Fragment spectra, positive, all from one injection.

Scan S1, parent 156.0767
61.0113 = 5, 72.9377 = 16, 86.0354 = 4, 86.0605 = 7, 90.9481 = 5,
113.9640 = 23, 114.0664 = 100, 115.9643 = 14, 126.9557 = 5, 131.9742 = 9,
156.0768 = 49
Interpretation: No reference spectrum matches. No formula scored well. By mass alone: 114.0664 C4H8N3O+, 86.0605 C4H8NO+. Observed at 1.6 min.

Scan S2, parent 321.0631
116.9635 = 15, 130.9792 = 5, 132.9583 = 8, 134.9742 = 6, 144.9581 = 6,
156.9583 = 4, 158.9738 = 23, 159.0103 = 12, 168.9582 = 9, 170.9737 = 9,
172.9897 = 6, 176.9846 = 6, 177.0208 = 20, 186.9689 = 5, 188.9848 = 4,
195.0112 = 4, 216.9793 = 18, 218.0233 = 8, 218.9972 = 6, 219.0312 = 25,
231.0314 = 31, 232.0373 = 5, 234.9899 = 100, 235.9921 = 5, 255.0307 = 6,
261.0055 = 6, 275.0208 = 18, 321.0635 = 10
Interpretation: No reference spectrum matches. No formula scored well. Observed at 0.9 min.

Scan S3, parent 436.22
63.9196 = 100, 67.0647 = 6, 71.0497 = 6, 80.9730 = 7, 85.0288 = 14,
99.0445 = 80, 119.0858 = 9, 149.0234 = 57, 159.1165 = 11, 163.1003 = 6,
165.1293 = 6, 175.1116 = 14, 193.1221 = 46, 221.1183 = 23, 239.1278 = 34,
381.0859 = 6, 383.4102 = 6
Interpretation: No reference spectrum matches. No formula scored well. By mass alone: 159.1165 C12H15+, 119.0858 C9H11+, 99.0445 C5H7O2+, 85.0288 C4H5O2+, 71.0497 C4H7O+. Observed at 1.2 min.

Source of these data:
Species: Euphorbiaceae
MS platform: Q-Exactive Plus
Preparation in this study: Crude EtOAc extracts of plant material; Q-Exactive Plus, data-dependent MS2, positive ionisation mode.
This injection: setting: New Caledonia; method: Q-Exactive Plus, ddMS2, positive mode; extract: ethyl acetate; material: plant crude extract
Study: New Caledonian Euphorbiaceae part1
MassIVE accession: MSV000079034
